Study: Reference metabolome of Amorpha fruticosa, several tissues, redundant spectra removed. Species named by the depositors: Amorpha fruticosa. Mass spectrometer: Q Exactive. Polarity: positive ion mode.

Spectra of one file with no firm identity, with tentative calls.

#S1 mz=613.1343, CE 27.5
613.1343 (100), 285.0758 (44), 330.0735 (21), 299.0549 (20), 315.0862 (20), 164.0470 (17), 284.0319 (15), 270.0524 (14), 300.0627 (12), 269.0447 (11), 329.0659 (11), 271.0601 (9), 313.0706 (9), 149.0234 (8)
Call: Best ion formula, uncertain: C33H25O12+. Estimated probability 0.59.
Annotated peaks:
- 149.0234 C8H5O3+
- 164.0470 C9H8O3+•
- 269.0447 C15H9O5+
- 270.0524 C15H10O5+•
- 271.0601 C15H11O5+
- 284.0319 C15H8O6+•
- 285.0758 C16H13O5+
- 299.0549 C16H11O6+
- 300.0627 C16H12O6+•
- 313.0706 C17H13O6+
- 315.0862 C17H15O6+
- 329.0659 C17H13O7+
- 330.0735 C17H14O7+•
- 613.1343 C33H25O12+ precursor

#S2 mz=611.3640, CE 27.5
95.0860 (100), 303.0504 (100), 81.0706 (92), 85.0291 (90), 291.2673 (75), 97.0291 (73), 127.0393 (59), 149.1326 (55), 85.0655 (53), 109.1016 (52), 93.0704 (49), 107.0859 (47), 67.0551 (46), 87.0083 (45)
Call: Best ion formula, uncertain: C29H55O13+. Estimated probability 0.64.
Annotated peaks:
- 67.0551 C5H7+
- 81.0706 C6H9+
- 85.0291 C4H5O2+
- 85.0655 C5H9O+
- 87.0083 C3H3O3+
- 93.0704 C7H9+
- 95.0860 C7H11+
- 97.0291 C5H5O2+
- 107.0859 C8H11+
- 109.1016 C8H13+
- 127.0393 C6H7O3+
- 149.1326 C11H17+

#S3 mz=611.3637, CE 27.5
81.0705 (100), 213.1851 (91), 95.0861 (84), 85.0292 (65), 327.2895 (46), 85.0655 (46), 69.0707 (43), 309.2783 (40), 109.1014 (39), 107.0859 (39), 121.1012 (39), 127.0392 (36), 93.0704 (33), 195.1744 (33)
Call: Best ion formula, uncertain: C29H55O13+. Estimated probability 0.64.
Annotated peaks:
- 69.0707 C5H9+
- 81.0705 C6H9+
- 85.0292 C4H5O2+
- 85.0655 C5H9O+
- 93.0704 C7H9+
- 95.0861 C7H11+
- 107.0859 C8H11+
- 109.1014 C8H13+
- 121.1012 C9H13+
- 127.0392 C6H7O3+
- 195.1744 C13H23O+
- 213.1851 C13H25O2+
- 309.2783 C20H37O2+
- 327.2895 C20H39O3+

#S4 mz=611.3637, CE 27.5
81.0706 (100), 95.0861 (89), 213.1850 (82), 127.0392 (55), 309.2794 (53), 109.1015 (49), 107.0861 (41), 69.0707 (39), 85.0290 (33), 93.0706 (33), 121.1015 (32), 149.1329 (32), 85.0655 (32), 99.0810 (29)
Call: Best ion formula, uncertain: C29H55O13+. Estimated probability 0.64.
Annotated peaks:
- 69.0707 C5H9+
- 81.0706 C6H9+
- 85.0290 C4H5O2+
- 85.0655 C5H9O+
- 93.0706 C7H9+
- 95.0861 C7H11+
- 99.0810 C6H11O+
- 107.0861 C8H11+
- 109.1015 C8H13+
- 121.1015 C9H13+
- 127.0392 C6H7O3+
- 149.1329 C11H17+
- 213.1850 C13H25O2+
- 309.2794 C20H37O2+

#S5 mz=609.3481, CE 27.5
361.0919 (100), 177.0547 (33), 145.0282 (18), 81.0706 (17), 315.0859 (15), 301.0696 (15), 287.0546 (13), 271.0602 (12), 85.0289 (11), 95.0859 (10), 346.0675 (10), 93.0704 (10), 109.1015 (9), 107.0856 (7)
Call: Best ion formula, uncertain: C29H53O13+. This spectrum alone may not be enough to confirm it. Estimated probability 0.54.
Annotated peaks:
- 81.0706 C6H9+
- 85.0289 C4H5O2+
- 93.0704 C7H9+
- 95.0859 C7H11+
- 107.0856 C8H11+
- 109.1015 C8H13+
- 145.0282 C9H5O2+
- 177.0547 C10H9O3+
- 271.0602 C15H11O5+
- 287.0546 C15H11O6+
- 315.0859 C17H15O6+

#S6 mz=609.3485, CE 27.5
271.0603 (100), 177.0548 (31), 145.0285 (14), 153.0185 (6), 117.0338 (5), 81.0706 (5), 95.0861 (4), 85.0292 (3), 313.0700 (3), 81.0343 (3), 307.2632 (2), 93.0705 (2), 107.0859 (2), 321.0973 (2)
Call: Best ion formula, uncertain: C29H53O13+. This spectrum alone may not be enough to confirm it. Estimated probability 0.50.
Annotated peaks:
- 81.0706 C6H9+
- 117.0338 C8H5O+
- 145.0285 C9H5O2+
- 153.0185 C7H5O4+
- 177.0548 C10H9O3+
- 271.0603 C15H11O5+

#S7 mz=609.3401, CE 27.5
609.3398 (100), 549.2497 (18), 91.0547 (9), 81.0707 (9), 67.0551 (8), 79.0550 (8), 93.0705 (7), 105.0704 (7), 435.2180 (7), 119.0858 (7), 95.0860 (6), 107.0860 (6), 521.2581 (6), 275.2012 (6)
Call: Low-mass fragments fit 119.0858 C9H11+, 107.0860 C8H11+, 105.0704 C8H9+, 95.0860 C7H11+, 93.0705 C7H9+, 91.0547 C7H7+. Commonly read as 91.0547 (benzyl or tropylium), though other structures fit. No formula scored well. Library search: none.

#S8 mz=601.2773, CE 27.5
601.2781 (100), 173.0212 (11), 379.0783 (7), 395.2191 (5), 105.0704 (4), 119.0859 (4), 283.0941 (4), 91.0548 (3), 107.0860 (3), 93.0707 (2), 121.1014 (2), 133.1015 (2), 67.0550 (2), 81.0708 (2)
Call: Candidate ion formulas, none certain: C29H46O11P+, score 0.64; C34H42NaO8+, score 0.18. If right, neutral C29H45O11P, [M+H]+. Assuming C29H46O11P+: fragment formulas: 395.2191 C18H36O7P+, 379.0783 C14H20O10P+, 283.0941 C10H20O7P+, 173.0212 C3H10O6P+, 133.1015 C10H13+, 121.1014 C9H13+, 119.0859 C9H11+, 107.0860 C8H11+, 105.0704 C8H9+, 93.0707 C7H9+, 91.0548 C7H7+, 81.0708 C6H9+, 67.0550 C5H7+. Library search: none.

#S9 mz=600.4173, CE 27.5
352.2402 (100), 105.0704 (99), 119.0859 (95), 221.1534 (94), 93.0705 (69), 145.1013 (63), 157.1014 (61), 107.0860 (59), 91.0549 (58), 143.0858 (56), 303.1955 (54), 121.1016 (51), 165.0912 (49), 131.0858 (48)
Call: Low-mass fragments fit 165.0912 C10H13O2+, 157.1014 C12H13+, 145.1013 C11H13+, 143.0858 C11H11+, 131.0858 C10H11+, 121.1016 C9H13+, 119.0859 C9H11+, 107.0860 C8H11+, 105.0704 C8H9+. No formula scored well. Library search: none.

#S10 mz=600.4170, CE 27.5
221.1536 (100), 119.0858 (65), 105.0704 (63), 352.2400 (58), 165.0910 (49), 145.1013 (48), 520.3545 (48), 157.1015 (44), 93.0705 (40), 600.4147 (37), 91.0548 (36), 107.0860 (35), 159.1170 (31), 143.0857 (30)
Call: Low-mass fragments fit 159.1170 C12H15+, 157.1015 C12H13+, 145.1013 C11H13+, 143.0857 C11H11+, 119.0858 C9H11+, 107.0860 C8H11+, 105.0704 C8H9+, 91.0548 C7H7+. Commonly read as 91.0548 (benzyl or tropylium), though other structures fit. No formula scored well. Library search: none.

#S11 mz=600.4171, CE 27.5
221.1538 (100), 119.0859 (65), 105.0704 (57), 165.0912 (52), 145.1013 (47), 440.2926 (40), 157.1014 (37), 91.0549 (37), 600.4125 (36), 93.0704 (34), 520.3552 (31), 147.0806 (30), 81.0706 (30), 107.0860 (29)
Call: Low-mass fragments fit 165.0912 C10H13O2+, 157.1014 C12H13+, 145.1013 C11H13+, 119.0859 C9H11+, 107.0860 C8H11+, 105.0704 C8H9+, 93.0704 C7H9+. No formula scored well. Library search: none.

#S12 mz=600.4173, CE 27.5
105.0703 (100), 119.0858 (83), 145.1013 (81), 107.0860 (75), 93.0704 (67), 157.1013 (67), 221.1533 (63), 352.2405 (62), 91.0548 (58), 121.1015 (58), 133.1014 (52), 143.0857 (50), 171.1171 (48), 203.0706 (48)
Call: Low-mass fragments fit 171.1171 C13H15+, 157.1013 C12H13+, 145.1013 C11H13+, 143.0857 C11H11+, 133.1014 C10H13+, 121.1015 C9H13+, 119.0858 C9H11+, 107.0860 C8H11+, 105.0703 C8H9+, 93.0704 C7H9+. No formula scored well. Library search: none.

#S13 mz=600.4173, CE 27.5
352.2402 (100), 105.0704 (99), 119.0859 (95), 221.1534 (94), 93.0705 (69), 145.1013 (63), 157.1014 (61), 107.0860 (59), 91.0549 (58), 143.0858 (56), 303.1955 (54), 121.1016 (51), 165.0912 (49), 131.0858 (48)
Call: Low-mass fragments fit 165.0912 C10H13O2+, 157.1014 C12H13+, 145.1013 C11H13+, 143.0858 C11H11+, 131.0858 C10H11+, 121.1016 C9H13+, 119.0859 C9H11+, 107.0860 C8H11+, 105.0704 C8H9+. No formula scored well. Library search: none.

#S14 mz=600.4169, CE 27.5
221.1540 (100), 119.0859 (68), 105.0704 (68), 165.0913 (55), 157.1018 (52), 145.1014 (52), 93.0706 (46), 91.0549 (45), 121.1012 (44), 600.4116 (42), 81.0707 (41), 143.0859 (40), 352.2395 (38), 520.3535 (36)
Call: Low-mass fragments fit 165.0913 C10H13O2+, 157.1018 C12H13+, 145.1014 C11H13+, 143.0859 C11H11+, 121.1012 C9H13+, 119.0859 C9H11+, 105.0704 C8H9+. No formula scored well. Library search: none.

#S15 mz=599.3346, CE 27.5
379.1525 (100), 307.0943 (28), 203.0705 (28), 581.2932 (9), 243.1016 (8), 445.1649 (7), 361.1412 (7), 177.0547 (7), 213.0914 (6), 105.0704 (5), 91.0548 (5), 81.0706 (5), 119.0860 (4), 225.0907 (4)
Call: Low-mass fragments fit 105.0704 C8H9+. Candidate ion formulas, none certain: C31H52O9P+, score 0.40; C36H48NaO6+, score 0.09. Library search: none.

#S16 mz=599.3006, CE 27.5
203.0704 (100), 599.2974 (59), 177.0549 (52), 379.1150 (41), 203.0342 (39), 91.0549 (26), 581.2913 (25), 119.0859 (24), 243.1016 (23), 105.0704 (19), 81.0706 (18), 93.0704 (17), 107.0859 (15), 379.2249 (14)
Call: Precursor loses H2O to 581.2913. Low-mass fragments fit 119.0859 C9H11+, 107.0859 C8H11+, 105.0704 C8H9+, 93.0704 C7H9+. No formula scored well. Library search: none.

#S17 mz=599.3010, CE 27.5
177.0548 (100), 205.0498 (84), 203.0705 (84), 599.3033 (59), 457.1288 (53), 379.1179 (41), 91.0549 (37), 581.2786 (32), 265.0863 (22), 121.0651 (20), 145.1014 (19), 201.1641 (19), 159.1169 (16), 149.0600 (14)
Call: Candidate ion formulas, none certain: C37H43O7+, score 0.62. If right, neutral C37H42O7, [M+H]+. Assuming C37H43O7+: assigned ions: 457.1288 C27H21O7+, 379.1179 C22H19O6+, 265.0863 C17H13O3+, 205.0498 C11H9O4+, 203.0705 C12H11O3+, 201.1641 C15H21+, 177.0548 C10H9O3+, 159.1169 C12H15+, 149.0600 C9H9O2+, 145.1014 C11H13+, 121.0651 C8H9O+, 91.0549 C7H7+. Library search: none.

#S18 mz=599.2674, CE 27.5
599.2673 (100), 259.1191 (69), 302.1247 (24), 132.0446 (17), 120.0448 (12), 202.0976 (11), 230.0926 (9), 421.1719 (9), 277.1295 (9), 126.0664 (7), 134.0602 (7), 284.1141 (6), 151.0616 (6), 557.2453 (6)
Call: Low-mass fragments fit 151.0616 C6H7N4O+, 126.0664 C5H8N3O+. Candidate ion formulas, none certain: C25H39N6O11+, score 0.17. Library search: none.

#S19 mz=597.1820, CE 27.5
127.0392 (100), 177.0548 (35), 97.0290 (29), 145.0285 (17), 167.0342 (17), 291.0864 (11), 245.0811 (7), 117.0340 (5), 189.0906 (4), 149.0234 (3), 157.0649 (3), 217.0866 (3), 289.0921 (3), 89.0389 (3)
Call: [M+H]+ of C27H32O15; a weak lead is COc1cc(C=CC(=O)OCC2(O)COC(OCC3OC(Oc4c(C)occc4=O)C(O)C(O)C3O)C2O)ccc1O or something close to it. Likely class: Cinnamic acids and derivatives. Estimated probability 0.52.
Ranked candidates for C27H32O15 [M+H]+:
- COc1cc(C=CC(=O)OCC2(O)COC(OCC3OC(Oc4c(C)occc4=O)C(O)C(O)C3O)C2O)ccc1O: 0.39
- none of these: 0.61
Annotated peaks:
- 97.0290 C5H5O2+
- 117.0340 C8H5O+
- 127.0392 C6H7O3+
- 145.0285 C9H5O2+
- 167.0342 C8H7O4+
- 177.0548 C10H9O3+
- 245.0811 C14H13O4+
- 291.0864 C15H15O6+

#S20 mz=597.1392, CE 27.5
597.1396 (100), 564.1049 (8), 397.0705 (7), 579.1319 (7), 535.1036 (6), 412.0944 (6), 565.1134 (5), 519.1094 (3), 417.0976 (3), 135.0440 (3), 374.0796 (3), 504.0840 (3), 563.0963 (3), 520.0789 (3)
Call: Precursor loses CH4O to 565.1134. No formula scored well. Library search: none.

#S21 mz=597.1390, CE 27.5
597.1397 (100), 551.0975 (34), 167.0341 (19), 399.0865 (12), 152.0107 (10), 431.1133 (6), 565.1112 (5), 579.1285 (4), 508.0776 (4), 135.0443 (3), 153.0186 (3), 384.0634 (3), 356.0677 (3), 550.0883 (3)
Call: Precursor loses H2O to 579.1285, C2H6O to 551.0975. No formula scored well. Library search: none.

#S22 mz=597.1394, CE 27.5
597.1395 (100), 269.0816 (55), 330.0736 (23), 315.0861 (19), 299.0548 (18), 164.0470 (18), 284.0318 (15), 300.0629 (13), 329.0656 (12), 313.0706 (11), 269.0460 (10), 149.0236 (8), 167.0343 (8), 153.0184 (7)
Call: Candidate ion formulas, none certain: C33H25O11+, score 0.76. If right, neutral C33H24O11, [M+H]+. Assuming C33H25O11+: peaks explained: 329.0656 C17H13O7+, 315.0861 C17H15O6+, 313.0706 C17H13O6+, 299.0548 C16H11O6+, 269.0816 C16H13O4+, 167.0343 C8H7O4+, 153.0184 C7H5O4+, 149.0236 C8H5O3+. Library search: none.

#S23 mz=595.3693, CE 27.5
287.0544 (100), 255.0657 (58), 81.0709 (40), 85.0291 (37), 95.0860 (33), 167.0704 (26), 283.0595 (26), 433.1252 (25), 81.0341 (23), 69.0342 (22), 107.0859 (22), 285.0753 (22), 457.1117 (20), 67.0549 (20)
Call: Low-mass fragments fit 167.0704 C9H11O3+, 107.0859 C8H11+, 95.0860 C7H11+. No formula scored well. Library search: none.

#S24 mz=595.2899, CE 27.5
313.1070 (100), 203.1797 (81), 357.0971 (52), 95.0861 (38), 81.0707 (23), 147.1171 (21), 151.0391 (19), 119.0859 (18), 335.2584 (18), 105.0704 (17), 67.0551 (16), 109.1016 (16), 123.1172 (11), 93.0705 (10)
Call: Candidate ion formulas, none certain: C34H43O9+, score 0.51. Assuming C34H43O9+: peaks explained: 357.0971 C19H17O7+, 335.2584 C21H35O3+, 313.1070 C18H17O5+, 203.1797 C15H23+, 151.0391 C8H7O3+, 147.1171 C11H15+, 123.1172 C9H15+, 119.0859 C9H11+, 109.1016 C8H13+, 105.0704 C8H9+, 95.0861 C7H11+, 93.0705 C7H9+, 81.0707 C6H9+, 67.0551 C5H7+. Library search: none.

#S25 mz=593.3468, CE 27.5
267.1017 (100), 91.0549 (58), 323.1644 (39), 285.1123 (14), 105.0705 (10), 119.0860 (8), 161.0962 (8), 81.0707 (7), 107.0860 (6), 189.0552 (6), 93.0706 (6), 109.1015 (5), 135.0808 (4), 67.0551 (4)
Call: Best ion formula, uncertain: C36H49O7+. Estimated probability 0.77.
Annotated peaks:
- 67.0551 C5H7+
- 81.0707 C6H9+
- 91.0549 C7H7+
- 93.0706 C7H9+
- 105.0705 C8H9+
- 107.0860 C8H11+
- 109.1015 C8H13+
- 119.0860 C9H11+
- 135.0808 C9H11O+
- 161.0962 C11H13O+
- 189.0552 C11H9O3+
- 267.1017 C17H15O3+
- 285.1123 C17H17O4+
- 323.1644 C21H23O3+

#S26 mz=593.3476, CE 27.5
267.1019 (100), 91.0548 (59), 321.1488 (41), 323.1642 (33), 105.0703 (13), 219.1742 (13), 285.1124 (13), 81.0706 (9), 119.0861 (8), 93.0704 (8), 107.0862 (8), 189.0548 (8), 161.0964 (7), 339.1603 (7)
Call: Best ion formula, uncertain: C36H49O7+. Estimated probability 0.77.
Annotated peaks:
- 81.0706 C6H9+
- 91.0548 C7H7+
- 93.0704 C7H9+
- 105.0703 C8H9+
- 107.0862 C8H11+
- 119.0861 C9H11+
- 161.0964 C11H13O+
- 189.0548 C11H9O3+
- 219.1742 C15H23O+
- 267.1019 C17H15O3+
- 285.1124 C17H17O4+
- 321.1488 C21H21O3+
- 323.1642 C21H23O3+
- 339.1603 C21H23O4+

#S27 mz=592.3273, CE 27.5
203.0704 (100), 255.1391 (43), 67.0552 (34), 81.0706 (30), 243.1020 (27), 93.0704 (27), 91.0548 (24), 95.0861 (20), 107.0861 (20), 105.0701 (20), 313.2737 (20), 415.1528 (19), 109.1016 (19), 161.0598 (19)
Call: Low-mass fragments fit 109.1016 C8H13+, 107.0861 C8H11+, 105.0701 C8H9+, 95.0861 C7H11+, 93.0704 C7H9+, 91.0548 C7H7+. Commonly read as 91.0548 (benzyl or tropylium), though other structures fit. No formula scored well. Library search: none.

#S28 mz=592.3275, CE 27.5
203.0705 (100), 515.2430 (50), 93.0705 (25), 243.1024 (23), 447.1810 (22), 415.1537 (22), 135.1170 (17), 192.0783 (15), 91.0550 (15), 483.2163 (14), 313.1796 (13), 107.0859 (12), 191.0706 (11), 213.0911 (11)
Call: Candidate ion formulas, none certain: C35H46NO7+, score 0.53. Assuming C35H46NO7+: peaks explained: 515.2430 C32H35O6+, 447.1810 C27H27O6+, 313.1796 C20H25O3+, 243.1024 C15H15O3+, 213.0911 C14H13O2+, 203.0705 C12H11O3+, 191.0706 C11H11O3+, 135.1170 C10H15+, 107.0859 C8H11+, 93.0705 C7H9+, 91.0550 C7H7+. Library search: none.

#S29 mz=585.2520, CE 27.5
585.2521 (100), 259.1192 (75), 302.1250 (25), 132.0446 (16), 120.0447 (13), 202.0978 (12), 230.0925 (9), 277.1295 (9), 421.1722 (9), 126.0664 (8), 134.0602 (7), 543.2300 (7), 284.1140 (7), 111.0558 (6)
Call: Low-mass fragments fit 126.0664 C5H8N3O+, 111.0558 C5H7N2O+. Candidate ion formulas, none certain: C24H37N6O11+, score 0.37. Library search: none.
